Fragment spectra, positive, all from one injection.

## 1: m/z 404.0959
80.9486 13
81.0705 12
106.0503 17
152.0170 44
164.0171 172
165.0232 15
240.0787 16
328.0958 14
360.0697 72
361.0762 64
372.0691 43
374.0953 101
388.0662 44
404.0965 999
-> Ion formula probably C23H18NO4S+. Observed at 19.2 min.

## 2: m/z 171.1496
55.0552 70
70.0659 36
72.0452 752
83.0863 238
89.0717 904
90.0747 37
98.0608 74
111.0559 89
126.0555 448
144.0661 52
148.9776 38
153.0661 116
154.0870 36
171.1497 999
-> [M+H]+ of C9H18N2O; a weak lead is 3-Cyclohexyl-1,1-dimethylurea, CN(C)C(=O)NC1CCCCC1 or something close to it. Observed at 19.3 min.
Possible structures for C9H18N2O [M+H]+ (probability): 3-Cyclohexyl-1,1-dimethylurea, CN(C)C(=O)NC1CCCCC1 0.25 | not listed 0.75
Peaks: 55.0552: C4H7+ | 70.0659: C4H8N+ | 72.0452: C3H6NO+ (C6H13N lost) | 83.0863: C6H11+ (C3H8N2O lost) | 89.0717: C3H9N2O+ (C6H10 lost) | 98.0608: C5H8NO+ (C4H11N lost) | 171.1497: C9H19N2O+ (precursor)

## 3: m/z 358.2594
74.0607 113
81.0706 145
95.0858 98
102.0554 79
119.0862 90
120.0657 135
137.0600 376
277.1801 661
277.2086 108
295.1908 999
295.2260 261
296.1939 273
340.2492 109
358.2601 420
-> Composition C19H36NO5+; not identified further. Observed at 19.3 min.

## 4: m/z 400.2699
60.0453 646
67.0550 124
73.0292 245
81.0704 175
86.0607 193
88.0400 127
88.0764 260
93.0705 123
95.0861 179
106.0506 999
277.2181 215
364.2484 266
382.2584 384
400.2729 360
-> Ion C21H38NO6+, likely [M+H]+ of C21H37NO6; structure open. Observed at 19.4 min.
Peaks: 60.0453: C2H6NO+ | 67.0550: C5H7+ | 73.0292: C3H5O2+ | 81.0704: C6H9+ | 86.0607: C4H8NO+ | 88.0400: C3H6NO2+ | 88.0764: C4H10NO+ | 93.0705: C7H9+ | 95.0861: C7H11+ | 106.0506: C3H8NO3+ | 277.2181: C18H29O2+ | 400.2729: C21H38NO6+ (precursor)

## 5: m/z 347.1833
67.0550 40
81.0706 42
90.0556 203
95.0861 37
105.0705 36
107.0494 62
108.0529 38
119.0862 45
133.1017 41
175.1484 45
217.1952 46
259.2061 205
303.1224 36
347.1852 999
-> Small ions: 133.1017 C10H13+, 119.0862 C9H11+, 107.0494 C7H7O+, 105.0705 C8H9+, 95.0861 C7H11+, 90.0556 C3H8NO2+, 81.0706 C6H9+, 67.0550 C5H7+. Observed at 19.4 min.

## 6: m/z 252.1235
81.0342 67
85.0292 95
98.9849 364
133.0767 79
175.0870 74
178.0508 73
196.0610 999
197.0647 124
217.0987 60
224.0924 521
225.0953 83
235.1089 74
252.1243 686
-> Tentatively CCOC(=O)c1cc(C(=O)OCC)c(C)nc1C (C13H17NO4, [M+H]+). Observed at 19.4 min.
Possible structures for C13H17NO4 [M+H]+ (probability): CCOC(=O)c1cc(C(=O)OCC)c(C)nc1C 0.67 | not listed 0.33
Peaks: 81.0342: C5H5O+ | 85.0292: C4H5O2+ | 178.0508: C9H8NO3+ (C4H10O lost) | 196.0610: C9H10NO4+ (C4H8 lost) | 224.0924: C11H14NO4+ (C2H4 lost) | 252.1243: C13H18NO4+ (precursor)

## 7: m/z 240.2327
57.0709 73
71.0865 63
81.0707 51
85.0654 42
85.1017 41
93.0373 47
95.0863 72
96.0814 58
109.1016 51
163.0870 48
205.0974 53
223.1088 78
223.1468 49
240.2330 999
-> Composition C15H30NO+; not identified further. Observed at 19.5 min.
Peaks: 57.0709: C4H9+ | 71.0865: C5H11+ | 81.0707: C6H9+ | 85.0654: C5H9O+ | 85.1017: C6H13+ | 95.0863: C7H11+ | 96.0814: C6H10N+ | 109.1016: C8H13+ | 240.2330: C15H30NO+ (precursor)

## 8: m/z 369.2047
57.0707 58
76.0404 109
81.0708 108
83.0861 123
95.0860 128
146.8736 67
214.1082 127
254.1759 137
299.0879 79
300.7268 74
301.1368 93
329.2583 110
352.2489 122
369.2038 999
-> Ion formula probably C21H30NaO4+. Another ion of the same compound would help confirm this. Observed at 19.6 min.

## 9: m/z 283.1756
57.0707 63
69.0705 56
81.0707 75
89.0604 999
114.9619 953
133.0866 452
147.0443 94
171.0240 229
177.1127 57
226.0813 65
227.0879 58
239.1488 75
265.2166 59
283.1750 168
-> Tentatively Hexaethylene glycol, OCCOCCOCCOCCOCCOCCO (C12H26O7, [M+H]+). Observed at 19.6 min.
Possible structures for C12H26O7 [M+H]+ (probability): Hexaethylene glycol, OCCOCCOCCOCCOCCOCCO 0.61 | not listed 0.39
Peaks: 57.0707: C4H9+ | 69.0705: C5H9+ | 81.0707: C6H9+ | 89.0604: C4H9O2+ | 133.0866: C6H13O3+ | 177.1127: C8H17O4+ | 283.1750: C12H27O7+ (precursor)

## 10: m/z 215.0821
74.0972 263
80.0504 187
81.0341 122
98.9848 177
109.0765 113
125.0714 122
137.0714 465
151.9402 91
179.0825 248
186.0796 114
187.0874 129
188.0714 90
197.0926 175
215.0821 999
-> Composition C12H11N2O2+; not identified further. Observed at 19.6 min.

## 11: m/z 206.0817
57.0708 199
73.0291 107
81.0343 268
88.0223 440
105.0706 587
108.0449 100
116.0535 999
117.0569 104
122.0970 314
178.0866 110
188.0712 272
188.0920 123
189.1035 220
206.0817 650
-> Composition C11H12NO3+; not identified further. Observed at 19.7 min.

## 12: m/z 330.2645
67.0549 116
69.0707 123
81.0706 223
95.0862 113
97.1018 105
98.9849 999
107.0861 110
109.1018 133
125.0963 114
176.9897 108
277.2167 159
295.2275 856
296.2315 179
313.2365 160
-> Ion C18H36NO4+, likely [M+NH4]+ of C18H32O4; structure open. Observed at 19.7 min.
Peaks: 67.0549: C5H7+ | 69.0707: C5H9+ | 81.0706: C6H9+ | 95.0862: C7H11+ | 97.1018: C7H13+ | 107.0861: C8H11+ | 109.1018: C8H13+ | 125.0963: C8H13O+ | 295.2275: C18H31O3+ (H2O + NH3 lost)

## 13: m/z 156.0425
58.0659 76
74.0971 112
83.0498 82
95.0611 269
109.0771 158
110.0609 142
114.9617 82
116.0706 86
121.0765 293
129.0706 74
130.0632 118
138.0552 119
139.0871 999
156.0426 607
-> Ion formula probably C3H11NO4P+. The call may need more than this one scan. Much of the strong signal is not assigned to this ion. Observed at 19.7 min.

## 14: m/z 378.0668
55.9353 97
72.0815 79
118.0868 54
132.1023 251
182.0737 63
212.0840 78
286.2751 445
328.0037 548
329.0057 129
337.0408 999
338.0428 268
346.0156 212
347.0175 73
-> Small ions: 132.1023 C6H14NO2+, 118.0868 C5H12NO2+, 72.0815 C4H10N+. Observed at 19.7 min.

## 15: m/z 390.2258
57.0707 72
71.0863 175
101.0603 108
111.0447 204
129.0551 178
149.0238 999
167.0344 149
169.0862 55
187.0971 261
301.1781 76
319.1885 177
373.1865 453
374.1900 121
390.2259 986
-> Small ions: 149.0238 C8H5O3+, 129.0551 C6H9O3+, 111.0447 C6H7O2+, 101.0603 C5H9O2+, 71.0863 C5H11+, 57.0707 C4H9+. Observed at 19.7 min.

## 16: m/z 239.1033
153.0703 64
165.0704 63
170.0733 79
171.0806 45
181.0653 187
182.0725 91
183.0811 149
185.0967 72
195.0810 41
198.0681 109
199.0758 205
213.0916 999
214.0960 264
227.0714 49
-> Ion formula probably C11H15N2O4+. Another ion of the same compound would help confirm this. Much of the strong signal is not assigned to this ion. Observed at 19.7 min.

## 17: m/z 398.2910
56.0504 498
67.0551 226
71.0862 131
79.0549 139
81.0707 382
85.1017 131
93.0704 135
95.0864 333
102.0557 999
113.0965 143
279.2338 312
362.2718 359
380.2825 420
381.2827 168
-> Ion C22H40NO5+, likely [M+H]+ of C22H39NO5; structure open. Observed at 19.7 min.
Peaks: 56.0504: C3H6N+ | 67.0551: C5H7+ | 71.0862: C5H11+ | 79.0549: C6H7+ | 81.0707: C6H9+ | 85.1017: C6H13+ | 93.0704: C7H9+ | 95.0864: C7H11+ | 102.0557: C4H8NO2+ | 113.0965: C7H13O+ | 279.2338: C18H31O2+ | 362.2718: C22H36NO3+ (2 H2O lost) | 380.2825: C22H38NO4+ (H2O lost)

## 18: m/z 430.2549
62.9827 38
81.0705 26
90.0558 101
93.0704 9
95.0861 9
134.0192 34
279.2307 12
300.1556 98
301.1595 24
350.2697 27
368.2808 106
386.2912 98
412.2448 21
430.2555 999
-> Mass differences fit H2O to 412.2448. Small ions: 95.0861 C7H11+, 93.0704 C7H9+, 90.0558 C3H8NO2+, 81.0705 C6H9+. Observed at 19.7 min.

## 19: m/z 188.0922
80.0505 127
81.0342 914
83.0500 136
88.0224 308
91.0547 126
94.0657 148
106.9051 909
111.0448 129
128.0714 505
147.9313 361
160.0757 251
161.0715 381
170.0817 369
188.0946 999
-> Mass differences fit H2O to 170.0817, C2H4O2 to 128.0714. Small ions: 170.0817 C8H12NO3+, 128.0714 C6H10NO2+, 111.0448 C6H7O2+, 94.0657 C6H8N+, 83.0500 C5H7O+, 81.0342 C5H5O+. Observed at 19.8 min.

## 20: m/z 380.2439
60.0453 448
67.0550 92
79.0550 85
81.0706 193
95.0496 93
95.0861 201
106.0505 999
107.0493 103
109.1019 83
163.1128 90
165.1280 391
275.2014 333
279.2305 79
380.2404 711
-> Small ions: 165.1280 C11H17O+, 163.1128 C11H15O+, 109.1019 C8H13+, 107.0493 C7H7O+, 106.0505 C3H8NO3+, 95.0861 C7H11+, 95.0496 C6H7O+, 81.0706 C6H9+, 79.0550 C6H7+, 67.0550 C5H7+. Observed at 19.8 min.

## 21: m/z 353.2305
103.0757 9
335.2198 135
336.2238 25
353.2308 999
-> Composition C18H34NaO5+; not identified further. Observed at 19.8 min.

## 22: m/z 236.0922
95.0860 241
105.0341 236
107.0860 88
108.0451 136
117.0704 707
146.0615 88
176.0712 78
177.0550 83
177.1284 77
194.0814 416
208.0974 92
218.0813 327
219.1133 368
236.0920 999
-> Ion C12H14NO4+, likely [M+H]+ of C12H13NO4; structure open. Observed at 19.8 min.
Peaks: 95.0860: C7H11+ | 105.0341: C7H5O+ | 107.0860: C8H11+ | 108.0451: C6H6NO+ | 117.0704: C9H9+ | 146.0615: C9H8NO+ (C3H6O3 lost) | 176.0712: C10H10NO2+ (C2H4O2 lost) | 177.0550: C10H9O3+ (C2H5NO lost) | 194.0814: C10H12NO3+ (C2H2O lost) | 208.0974: C11H14NO3+ (CO lost) | 236.0920: C12H14NO4+ (precursor)

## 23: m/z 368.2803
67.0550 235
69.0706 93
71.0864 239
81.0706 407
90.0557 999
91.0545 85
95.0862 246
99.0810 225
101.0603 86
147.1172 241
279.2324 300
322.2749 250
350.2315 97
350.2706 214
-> Mass differences fit H2O to 350.2706, CH2O2 to 322.2749. Small ions: 147.1172 C11H15+, 101.0603 C5H9O2+, 99.0810 C6H11O+, 95.0862 C7H11+, 91.0545 C7H7+, 90.0557 C3H8NO2+, 81.0706 C6H9+, 71.0864 C5H11+, 69.0706 C5H9+, 67.0550 C5H7+. Observed at 19.9 min.

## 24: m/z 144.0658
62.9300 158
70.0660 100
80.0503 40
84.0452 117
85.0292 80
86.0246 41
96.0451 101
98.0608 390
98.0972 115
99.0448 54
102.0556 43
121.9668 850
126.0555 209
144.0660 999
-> Composition C6H10NO3+; not identified further. Observed at 20.0 min.

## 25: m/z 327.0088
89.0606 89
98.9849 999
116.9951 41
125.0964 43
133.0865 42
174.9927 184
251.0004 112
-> Ion formula probably C9H19Cl3O4P+. Observed at 20.0 min.

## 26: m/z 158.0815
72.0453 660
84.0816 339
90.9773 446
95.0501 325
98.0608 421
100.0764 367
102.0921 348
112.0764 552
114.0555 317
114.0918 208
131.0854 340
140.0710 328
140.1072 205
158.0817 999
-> Ion C7H12NO3+, likely [M+H]+ of C7H11NO3; structure open. Observed at 20.0 min.
Peaks: 72.0453: C3H6NO+ (C4H6O2 lost) | 84.0816: C5H10N+ (C2H2O3 lost) | 95.0501: C6H7O+ (CH5NO2 lost) | 98.0608: C5H8NO+ (C2H4O2 lost) | 100.0764: C5H10NO+ (C2H2O2 lost) | 102.0921: C5H12NO+ (C2O2 lost) | 112.0764: C6H10NO+ (CH2O2 lost) | 114.0555: C5H8NO2+ (C2H4O lost) | 114.0918: C6H12NO+ (CO2 lost) | 140.0710: C7H10NO2+ (H2O lost) | 158.0817: C7H12NO3+ (precursor)

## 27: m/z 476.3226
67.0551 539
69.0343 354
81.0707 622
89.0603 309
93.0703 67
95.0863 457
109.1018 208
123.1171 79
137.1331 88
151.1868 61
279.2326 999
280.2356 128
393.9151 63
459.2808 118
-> Ion formula probably C24H46NO8+. Observed at 20.1 min.
Peaks: 67.0551: C5H7+ | 69.0343: C4H5O+ | 81.0707: C6H9+ | 89.0603: C4H9O2+ | 93.0703: C7H9+ | 95.0863: C7H11+ | 109.1018: C8H13+ | 123.1171: C9H15+ | 137.1331: C10H17+ | 279.2326: C18H31O2+

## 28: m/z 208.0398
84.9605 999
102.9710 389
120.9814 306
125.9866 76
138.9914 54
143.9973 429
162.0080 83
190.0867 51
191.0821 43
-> Reads as calcium adduct ion (CaC7H10N3O2+). Observed at 20.2 min.

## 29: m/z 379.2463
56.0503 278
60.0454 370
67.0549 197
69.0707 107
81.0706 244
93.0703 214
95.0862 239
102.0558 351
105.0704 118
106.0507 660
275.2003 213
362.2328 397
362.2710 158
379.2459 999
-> Small ions: 106.0507 C3H8NO3+, 105.0704 C8H9+, 102.0558 C4H8NO2+, 95.0862 C7H11+, 93.0703 C7H9+, 81.0706 C6H9+, 69.0707 C5H9+, 67.0549 C5H7+, 56.0503 C3H6N+. Observed at 20.2 min.

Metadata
Sample origin: Cyrtopodium glutiniferum
MS platform: Q Exactive Plus
Preparation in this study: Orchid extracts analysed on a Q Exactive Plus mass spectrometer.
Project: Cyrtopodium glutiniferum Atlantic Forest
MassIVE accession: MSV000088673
